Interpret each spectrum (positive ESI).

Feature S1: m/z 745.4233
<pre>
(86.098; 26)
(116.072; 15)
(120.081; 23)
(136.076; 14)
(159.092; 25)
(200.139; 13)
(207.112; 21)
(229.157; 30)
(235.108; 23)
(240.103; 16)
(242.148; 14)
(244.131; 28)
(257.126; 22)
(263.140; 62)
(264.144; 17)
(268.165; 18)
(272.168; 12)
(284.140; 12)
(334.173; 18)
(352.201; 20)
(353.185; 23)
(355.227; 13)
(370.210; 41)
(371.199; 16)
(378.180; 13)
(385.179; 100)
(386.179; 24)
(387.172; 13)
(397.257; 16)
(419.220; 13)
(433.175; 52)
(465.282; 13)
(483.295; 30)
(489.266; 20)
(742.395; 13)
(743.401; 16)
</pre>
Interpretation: C36H57N8O9+; most likely C36H56N8O9 as [M+H]+. No structure assigned. A better scan would help confirm this. Confidence 0.88. RT = 249 s.
Assigned peaks: 433.175: C22H27NO8+•; 355.227: C23H31O3+; 352.201: C21H26N3O2+; 334.173: C12H24N5O6+; 284.140: C16H18N3O2+; 268.165: C13H22N3O3+; 263.140: C14H19N2O3+; 244.131: C11H14N7+; 242.148: C9H18N6O2+•; 240.103: C15H14NO2+; 235.108: C12H15N2O3+; 229.157: C14H19N3+•; 207.112: C11H15N2O2+; 200.139: C9H18N3O2+; 159.092: C10H11N2+; 136.076: C8H10NO+

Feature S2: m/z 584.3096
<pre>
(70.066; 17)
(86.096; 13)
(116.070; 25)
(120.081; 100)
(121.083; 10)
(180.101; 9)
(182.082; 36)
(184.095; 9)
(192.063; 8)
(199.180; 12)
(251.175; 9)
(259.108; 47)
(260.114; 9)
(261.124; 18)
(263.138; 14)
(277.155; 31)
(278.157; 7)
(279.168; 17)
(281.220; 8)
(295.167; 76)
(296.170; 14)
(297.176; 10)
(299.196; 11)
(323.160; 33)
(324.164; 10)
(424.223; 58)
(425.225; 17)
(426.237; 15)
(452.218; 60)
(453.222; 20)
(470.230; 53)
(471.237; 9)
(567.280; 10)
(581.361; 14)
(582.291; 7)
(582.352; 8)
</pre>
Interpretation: Low-mass fragments fit 116.070 C5H10NO2+, 86.096 C5H12N+. RT = 270 s

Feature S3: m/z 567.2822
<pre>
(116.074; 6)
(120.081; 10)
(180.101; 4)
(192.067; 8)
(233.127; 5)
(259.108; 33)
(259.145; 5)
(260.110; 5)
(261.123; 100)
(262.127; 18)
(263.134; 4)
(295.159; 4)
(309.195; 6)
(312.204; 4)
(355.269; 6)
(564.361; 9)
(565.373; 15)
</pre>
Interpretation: Ion formula probably C30H39N4O7+. Another ion of the same compound would help confirm this. Confidence 0.71. RT = 270 s.
Assigned peaks: 309.195: C20H25N2O+; 263.134: C9H19N4O5+; 261.123: C14H17N2O3+; 259.145: C15H19N2O2+; 259.108: C14H15N2O3+; 233.127: C13H17N2O2+; 192.067: C10H10NO3+; 180.101: C10H14NO2+

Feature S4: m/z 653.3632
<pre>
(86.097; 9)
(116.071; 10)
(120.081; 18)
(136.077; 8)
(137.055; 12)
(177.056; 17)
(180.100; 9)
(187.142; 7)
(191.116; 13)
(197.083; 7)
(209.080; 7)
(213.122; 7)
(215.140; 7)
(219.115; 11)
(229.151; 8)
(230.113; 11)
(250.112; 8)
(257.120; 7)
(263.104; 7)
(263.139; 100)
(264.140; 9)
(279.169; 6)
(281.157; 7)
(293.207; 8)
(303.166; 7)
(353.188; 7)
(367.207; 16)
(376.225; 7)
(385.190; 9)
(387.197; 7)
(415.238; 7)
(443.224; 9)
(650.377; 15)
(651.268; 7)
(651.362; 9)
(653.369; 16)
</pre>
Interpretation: Low-mass fragments fit 116.071 C5H10NO2+, 86.097 C5H12N+. RT = 270 s

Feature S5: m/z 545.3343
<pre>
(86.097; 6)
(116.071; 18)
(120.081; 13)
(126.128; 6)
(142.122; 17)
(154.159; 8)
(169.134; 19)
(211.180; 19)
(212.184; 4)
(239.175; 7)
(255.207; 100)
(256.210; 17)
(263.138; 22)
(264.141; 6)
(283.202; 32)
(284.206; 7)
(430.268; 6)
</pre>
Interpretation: Low-mass fragments fit 169.134 C9H17N2O+, 154.159 C10H20N+, 126.128 C8H16N+, 116.071 C5H10NO2+, 86.097 C5H12N+. RT = 299 s

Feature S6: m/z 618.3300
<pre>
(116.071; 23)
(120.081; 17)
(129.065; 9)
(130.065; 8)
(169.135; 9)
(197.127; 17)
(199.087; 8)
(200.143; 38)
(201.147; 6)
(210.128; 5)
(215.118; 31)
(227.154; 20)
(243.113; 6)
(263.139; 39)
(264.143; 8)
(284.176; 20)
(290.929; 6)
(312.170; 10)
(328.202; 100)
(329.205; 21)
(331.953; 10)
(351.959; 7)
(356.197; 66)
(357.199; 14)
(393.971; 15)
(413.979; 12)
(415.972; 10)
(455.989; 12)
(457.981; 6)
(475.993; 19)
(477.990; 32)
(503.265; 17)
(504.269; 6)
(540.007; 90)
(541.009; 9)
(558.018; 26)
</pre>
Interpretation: Low-mass fragments fit 130.065 C9H8N+, 116.071 C5H10NO2+. RT = 309 s

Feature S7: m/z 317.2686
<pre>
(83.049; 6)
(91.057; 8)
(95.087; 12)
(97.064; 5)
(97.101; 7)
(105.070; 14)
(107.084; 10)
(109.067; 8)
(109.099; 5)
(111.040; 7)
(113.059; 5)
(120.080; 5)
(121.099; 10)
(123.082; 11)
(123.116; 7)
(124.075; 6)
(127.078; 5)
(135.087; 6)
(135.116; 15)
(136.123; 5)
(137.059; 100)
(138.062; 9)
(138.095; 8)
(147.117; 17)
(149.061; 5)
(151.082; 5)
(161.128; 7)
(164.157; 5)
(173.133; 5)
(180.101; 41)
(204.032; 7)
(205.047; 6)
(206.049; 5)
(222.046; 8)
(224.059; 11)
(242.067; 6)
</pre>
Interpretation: Ion formula probably C18H37O4+. RT = 329 s

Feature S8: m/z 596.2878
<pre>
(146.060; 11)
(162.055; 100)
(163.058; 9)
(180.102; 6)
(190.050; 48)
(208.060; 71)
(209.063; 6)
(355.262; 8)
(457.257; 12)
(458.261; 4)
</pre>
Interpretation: C28H47NNaO9S+; most likely C28H47NO9S as [M+Na]+. No structure assigned. Another ion of the same compound would help confirm this. Confidence 0.72. RT = 332 s.
Assigned peaks: 208.060: C10H10NO4+; 180.102: C10H14NO2+; 162.055: C9H8NO2+; 146.060: C9H8NO+

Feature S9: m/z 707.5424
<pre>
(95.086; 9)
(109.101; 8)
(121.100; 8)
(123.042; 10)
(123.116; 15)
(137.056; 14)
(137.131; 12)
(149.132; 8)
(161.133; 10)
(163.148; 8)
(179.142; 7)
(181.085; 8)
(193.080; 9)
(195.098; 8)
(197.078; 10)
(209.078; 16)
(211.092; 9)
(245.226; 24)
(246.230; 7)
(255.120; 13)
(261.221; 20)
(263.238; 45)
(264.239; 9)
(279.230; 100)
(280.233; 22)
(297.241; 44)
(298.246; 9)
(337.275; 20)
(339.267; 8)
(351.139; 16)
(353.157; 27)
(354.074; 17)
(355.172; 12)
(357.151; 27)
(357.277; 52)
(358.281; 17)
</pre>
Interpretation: Low-mass fragments fit 163.148 C12H19+, 161.133 C12H17+, 149.132 C11H17+, 109.101 C8H13+, 95.086 C7H11+. RT = 454 s

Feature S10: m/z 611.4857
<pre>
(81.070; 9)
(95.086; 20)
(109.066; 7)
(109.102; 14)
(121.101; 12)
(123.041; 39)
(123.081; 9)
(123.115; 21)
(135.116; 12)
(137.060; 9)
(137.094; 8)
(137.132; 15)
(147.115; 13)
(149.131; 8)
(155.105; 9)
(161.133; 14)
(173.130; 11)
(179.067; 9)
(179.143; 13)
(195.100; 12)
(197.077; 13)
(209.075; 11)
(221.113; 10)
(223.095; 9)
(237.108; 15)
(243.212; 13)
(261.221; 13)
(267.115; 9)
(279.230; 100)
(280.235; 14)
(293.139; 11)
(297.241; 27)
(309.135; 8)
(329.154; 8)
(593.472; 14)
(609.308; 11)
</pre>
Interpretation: Low-mass fragments fit 161.133 C12H17+, 135.116 C10H15+, 123.081 C8H11O+, 121.101 C9H13+, 109.102 C8H13+, 109.066 C7H9O+, 95.086 C7H11+, 81.070 C6H9+. Tentative formulas, best first: C34H68NaO7+, score 0.26. RT = 466 s

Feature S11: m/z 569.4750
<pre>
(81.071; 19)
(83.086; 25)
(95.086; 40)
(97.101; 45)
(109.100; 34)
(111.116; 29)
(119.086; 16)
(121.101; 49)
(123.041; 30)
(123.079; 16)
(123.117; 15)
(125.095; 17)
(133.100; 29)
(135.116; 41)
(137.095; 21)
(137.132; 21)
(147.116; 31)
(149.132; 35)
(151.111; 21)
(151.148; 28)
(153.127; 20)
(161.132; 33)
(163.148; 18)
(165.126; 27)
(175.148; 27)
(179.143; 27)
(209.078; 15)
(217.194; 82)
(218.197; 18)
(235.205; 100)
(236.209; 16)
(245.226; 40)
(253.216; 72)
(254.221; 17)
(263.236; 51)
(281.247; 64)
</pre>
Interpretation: Tentative formulas, best first: C34H65O6+, score 0.53. The first would be C34H64O6 as [M+H]+. Assuming C34H65O6+: peaks explained: 281.247 C18H33O2+, 263.236 C18H31O+, 253.216 C16H29O2+, 245.226 C18H29+, 235.205 C16H27O+, 217.194 C16H25+, 179.143 C12H19O+, 175.148 C13H19+, 165.126 C11H17O+, 163.148 C12H19+, 161.132 C12H17+, 153.127 C10H17O+, 151.148 C11H19+, 151.111 C10H15O+, 149.132 C11H17+, 147.116 C11H15+, 137.132 C10H17+, 135.116 C10H15+, 125.095 C8H13O+, 123.117 C9H15+, 121.101 C9H13+, 119.086 C9H11+, 111.116 C8H15+, 109.100 C8H13+, 97.101 C7H13+, 95.086 C7H11+, 83.086 C6H11+, 81.071 C6H9+. RT = 494 s

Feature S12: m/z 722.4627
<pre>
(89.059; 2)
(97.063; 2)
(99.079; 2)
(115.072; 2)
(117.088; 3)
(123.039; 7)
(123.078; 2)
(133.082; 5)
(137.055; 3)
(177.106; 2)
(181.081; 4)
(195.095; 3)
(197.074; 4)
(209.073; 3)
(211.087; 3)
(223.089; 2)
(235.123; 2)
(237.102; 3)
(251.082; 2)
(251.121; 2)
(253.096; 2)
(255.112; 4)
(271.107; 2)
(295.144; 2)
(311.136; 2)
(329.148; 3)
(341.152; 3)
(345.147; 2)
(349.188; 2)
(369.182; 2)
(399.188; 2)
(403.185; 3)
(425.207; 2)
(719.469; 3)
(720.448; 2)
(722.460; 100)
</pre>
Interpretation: Low-mass fragments fit 89.059 C4H9O2+. Possible markers: 89.059 (polyethylene glycol unit). RT = 569 s

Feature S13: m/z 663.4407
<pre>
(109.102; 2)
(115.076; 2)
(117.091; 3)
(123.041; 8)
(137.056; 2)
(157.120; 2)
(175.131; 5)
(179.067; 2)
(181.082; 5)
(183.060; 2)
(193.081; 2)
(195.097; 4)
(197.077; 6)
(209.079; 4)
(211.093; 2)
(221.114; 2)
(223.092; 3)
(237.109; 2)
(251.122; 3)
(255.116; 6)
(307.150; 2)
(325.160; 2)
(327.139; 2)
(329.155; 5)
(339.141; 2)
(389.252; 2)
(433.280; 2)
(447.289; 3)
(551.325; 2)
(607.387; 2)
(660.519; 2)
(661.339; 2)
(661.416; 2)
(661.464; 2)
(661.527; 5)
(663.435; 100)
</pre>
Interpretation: Low-mass fragments fit 115.076 C6H11O2+, 109.102 C8H13+. RT = 575 s

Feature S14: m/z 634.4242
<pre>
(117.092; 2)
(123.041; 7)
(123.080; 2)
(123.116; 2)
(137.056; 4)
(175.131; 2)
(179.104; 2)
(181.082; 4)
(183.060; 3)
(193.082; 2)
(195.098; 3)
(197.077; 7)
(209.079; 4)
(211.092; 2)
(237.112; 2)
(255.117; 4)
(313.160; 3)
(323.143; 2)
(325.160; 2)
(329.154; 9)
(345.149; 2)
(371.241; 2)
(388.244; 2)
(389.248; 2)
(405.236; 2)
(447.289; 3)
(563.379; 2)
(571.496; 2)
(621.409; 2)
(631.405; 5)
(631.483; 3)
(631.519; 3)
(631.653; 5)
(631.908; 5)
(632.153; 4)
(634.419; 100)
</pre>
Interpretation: Low-mass fragments fit 123.116 C9H15+, 117.092 C6H13O2+. RT = 580 s

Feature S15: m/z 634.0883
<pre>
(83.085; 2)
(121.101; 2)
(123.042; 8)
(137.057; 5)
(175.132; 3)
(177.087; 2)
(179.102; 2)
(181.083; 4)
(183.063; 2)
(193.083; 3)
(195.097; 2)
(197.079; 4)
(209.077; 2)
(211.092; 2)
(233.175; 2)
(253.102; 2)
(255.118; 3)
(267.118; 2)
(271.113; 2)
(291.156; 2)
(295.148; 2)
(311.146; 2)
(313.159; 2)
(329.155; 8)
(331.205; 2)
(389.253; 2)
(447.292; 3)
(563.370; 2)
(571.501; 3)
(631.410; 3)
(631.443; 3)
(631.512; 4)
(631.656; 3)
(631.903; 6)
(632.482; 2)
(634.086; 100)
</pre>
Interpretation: Low-mass fragments fit 121.101 C9H13+, 83.085 C6H11+. RT = 581 s

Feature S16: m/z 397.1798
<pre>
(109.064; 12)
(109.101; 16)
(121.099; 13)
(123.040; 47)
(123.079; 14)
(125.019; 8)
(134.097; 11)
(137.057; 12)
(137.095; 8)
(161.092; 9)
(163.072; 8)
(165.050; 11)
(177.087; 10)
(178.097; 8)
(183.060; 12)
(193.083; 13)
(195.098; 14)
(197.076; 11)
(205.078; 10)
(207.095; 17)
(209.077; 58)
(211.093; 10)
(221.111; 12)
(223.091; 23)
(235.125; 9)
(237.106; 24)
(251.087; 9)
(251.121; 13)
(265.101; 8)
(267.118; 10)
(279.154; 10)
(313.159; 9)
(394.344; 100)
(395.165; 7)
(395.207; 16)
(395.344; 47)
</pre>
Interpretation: Losses from the precursor: C6H10O4 to 251.121. Low-mass fragments fit 161.092 C6H13N2O3+, 134.097 C9H12N+, 109.101 C8H13+. RT = 586 s

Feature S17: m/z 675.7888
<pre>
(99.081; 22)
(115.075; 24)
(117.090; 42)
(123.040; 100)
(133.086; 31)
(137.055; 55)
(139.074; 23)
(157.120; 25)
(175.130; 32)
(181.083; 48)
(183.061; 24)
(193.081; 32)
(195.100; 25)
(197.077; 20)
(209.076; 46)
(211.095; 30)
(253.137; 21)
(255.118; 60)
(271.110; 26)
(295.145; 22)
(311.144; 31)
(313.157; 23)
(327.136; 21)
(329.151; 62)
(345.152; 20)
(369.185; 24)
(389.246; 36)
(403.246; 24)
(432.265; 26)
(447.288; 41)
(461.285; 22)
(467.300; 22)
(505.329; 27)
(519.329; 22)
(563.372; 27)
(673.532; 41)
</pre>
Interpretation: Low-mass fragments fit 99.081 C6H11O+. RT = 588 s

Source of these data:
Source: Mus musculus
Acquired on: maXis
Preparation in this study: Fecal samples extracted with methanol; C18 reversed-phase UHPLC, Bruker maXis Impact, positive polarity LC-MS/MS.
Extract: methanol
Material: feces
Method: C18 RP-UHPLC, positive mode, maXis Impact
Dataset: SEED Mouse Fecal
MassIVE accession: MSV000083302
